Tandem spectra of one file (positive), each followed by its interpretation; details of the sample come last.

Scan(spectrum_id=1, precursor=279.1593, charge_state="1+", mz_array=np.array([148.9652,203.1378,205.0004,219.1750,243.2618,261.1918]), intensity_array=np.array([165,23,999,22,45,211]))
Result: Ion formula probably C16H23O4+. This scan alone may not settle the call. Some main peaks are unassigned, so the spectrum may be mixed. tR 13.6 min.

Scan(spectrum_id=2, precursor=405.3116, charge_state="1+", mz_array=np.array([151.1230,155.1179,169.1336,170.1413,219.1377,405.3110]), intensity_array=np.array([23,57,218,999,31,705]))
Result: Formula candidates: C24H41N2O3+ (100% of fragment height). The first would be C24H40N2O3 as [M+H]+. Assuming C24H41N2O3+: fragments: 169.1336 C9H17N2O+, 155.1179 C8H15N2O+. tR 13.6 min.

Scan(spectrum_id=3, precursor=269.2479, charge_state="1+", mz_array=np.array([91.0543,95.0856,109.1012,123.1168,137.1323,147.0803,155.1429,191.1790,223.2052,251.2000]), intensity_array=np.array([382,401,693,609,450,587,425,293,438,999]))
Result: C17H33O2+; most likely C17H32O2 as [M+H]+. No structure assigned. This scan alone may not settle the call. tR 13.6 min.
Peak assignments: 91.0543 = C7H7+ | 95.0856 = C7H11+ | 109.1012 = C8H13+ | 123.1168 = C9H15+ | 137.1323 = C10H17+ | 155.1429 = C10H19O+ | 191.1790 = C14H23+ (loss of C3H10O2) | 223.2052 = C15H27O+ (loss of C2H6O)

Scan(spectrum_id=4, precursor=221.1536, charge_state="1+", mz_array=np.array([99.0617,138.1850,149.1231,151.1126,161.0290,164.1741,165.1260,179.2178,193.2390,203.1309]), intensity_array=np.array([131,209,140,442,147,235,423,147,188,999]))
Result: Ion formula probably C14H21O2+. Some main peaks are unassigned, so the spectrum may be mixed. tR 13.8 min.

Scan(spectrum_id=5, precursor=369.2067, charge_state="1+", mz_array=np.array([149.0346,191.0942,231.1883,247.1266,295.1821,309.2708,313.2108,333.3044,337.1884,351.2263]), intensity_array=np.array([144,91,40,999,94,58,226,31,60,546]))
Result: Ion formula C23H29O4+; adduct and structure open. This scan alone may not settle the call. Some main peaks are unassigned, so the spectrum may be mixed. tR 13.8 min.

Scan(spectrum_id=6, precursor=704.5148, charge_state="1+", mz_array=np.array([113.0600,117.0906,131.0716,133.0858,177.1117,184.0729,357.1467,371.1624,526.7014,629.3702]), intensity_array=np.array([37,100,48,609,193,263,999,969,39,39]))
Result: Ion formula probably C34H74NO13+. tR 13.9 min.

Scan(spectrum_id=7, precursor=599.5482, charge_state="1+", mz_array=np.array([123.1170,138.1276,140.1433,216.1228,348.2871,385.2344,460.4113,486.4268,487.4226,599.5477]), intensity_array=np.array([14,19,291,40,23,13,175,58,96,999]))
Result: C35H67N8+; most likely C35H66N8 as [M+H]+. No structure assigned. tR 14.1 min.
Peak assignments: 123.1170 = C9H15+ | 138.1276 = C9H16N+ | 140.1433 = C9H18N+ | 216.1228 = C11H14N5+ | 348.2871 = C18H34N7+ | 460.4113 = C26H50N7+ | 486.4268 = C28H52N7+ | 487.4226 = C27H51N8+ | 599.5477 = C35H67N8+ precursor
Chance of each structure for C35H66N8 [M+H]+: 25% CC(C)(C)CC(C)(C)Nc1nc2nc(n1)N(C1CC(C)(C)NC(C)(C)C1)CCCCCCN2C1CC(C)(C)NC(C)(C)C1 | 6% Cc1nc(NC2CCCCC2)nc(N(CCCCCCN(C)C2CC(C)(C)NC(C)(C)C2)C2CC(C)(C)NC(C)(C)C2)n1 | 69% none of these

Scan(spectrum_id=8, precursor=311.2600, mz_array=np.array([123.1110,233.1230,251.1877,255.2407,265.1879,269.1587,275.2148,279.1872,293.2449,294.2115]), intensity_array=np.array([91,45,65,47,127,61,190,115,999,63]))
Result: Ion formula probably C19H35O3+. This scan alone may not settle the call. tR 14.3 min.

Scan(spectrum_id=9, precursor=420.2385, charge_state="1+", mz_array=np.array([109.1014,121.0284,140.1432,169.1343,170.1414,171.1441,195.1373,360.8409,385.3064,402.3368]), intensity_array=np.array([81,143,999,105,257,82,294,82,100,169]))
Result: Small ions: 169.1343 C9H17N2O+, 140.1432 C9H18N+, 109.1014 C8H13+. Formula candidates: C24H30N5O2+ (70% of fragment height). tR 14.3 min.

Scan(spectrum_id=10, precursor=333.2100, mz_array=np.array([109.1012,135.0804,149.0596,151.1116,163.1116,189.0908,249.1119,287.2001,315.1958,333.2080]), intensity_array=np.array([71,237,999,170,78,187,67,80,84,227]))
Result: Small ions: 109.1012 C8H13+. Formula candidates: C17H33O4S+ (68% of fragment height). tR 14.4 min.

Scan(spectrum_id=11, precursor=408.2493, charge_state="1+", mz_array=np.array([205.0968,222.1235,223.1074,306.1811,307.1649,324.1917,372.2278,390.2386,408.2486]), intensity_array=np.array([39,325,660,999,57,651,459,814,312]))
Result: Ion formula probably C21H34N3O5+. tR 14.5 min.
Peak assignments: 222.1235 = C11H16N3O2+ | 223.1074 = C11H15N2O3+ | 306.1811 = C16H24N3O3+ | 307.1649 = C16H23N2O4+ | 324.1917 = C16H26N3O4+ (loss of C5H8O) | 372.2278 = C21H30N3O3+ (loss of 2 H2O) | 390.2386 = C21H32N3O4+ (loss of H2O) | 408.2486 = C21H34N3O5+ precursor

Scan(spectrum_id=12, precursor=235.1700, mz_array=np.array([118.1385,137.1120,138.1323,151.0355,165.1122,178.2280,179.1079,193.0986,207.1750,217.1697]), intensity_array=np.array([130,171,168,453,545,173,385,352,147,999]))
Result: Ion formula C15H23O2+; adduct and structure open. This scan alone may not settle the call. Some main peaks are unassigned, so the spectrum may be mixed. tR 14.6 min.

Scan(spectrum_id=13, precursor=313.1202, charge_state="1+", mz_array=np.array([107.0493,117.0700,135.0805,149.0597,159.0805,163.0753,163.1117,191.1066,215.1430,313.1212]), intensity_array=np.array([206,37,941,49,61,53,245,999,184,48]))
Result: Mass differences fit H3PO4 to 215.1430. Formula candidates: C15H22O5P+ (88% of fragment height); C22H17O2+ (85% of fragment height); C17H18ClN4+ (93% of fragment height). The first would be C15H21O5P as [M+H]+. Assuming C15H22O5P+: peaks explained: 215.1430 C15H19O+, 191.1066 C12H15O2+, 163.1117 C11H15O+, 163.0753 C10H11O2+, 159.0805 C11H11O+, 149.0597 C9H9O2+, 135.0805 C9H11O+, 107.0493 C7H7O+. tR 14.7 min.

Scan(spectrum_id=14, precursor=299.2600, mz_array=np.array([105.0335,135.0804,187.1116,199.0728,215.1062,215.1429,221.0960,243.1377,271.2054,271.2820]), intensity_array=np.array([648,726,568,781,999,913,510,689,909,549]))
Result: Unassigned. tR 14.8 min.

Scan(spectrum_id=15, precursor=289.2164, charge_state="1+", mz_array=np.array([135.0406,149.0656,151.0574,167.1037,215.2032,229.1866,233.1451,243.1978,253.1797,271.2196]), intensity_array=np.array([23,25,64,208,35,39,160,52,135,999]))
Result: Ion formula C19H29O2+; adduct and structure open. This scan alone may not settle the call. Some main peaks are unassigned, so the spectrum may be mixed. tR 14.8 min.

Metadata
Sample origin: Homo sapiens
Instrument: LTQ Orbitrap Velos
Extract: MPLEx chloroform/methanol, organic phase
Method: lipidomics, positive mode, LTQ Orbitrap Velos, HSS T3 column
Time: 36 h
Treatment: mock infection
Material: primary human airway epithelial cells
Study: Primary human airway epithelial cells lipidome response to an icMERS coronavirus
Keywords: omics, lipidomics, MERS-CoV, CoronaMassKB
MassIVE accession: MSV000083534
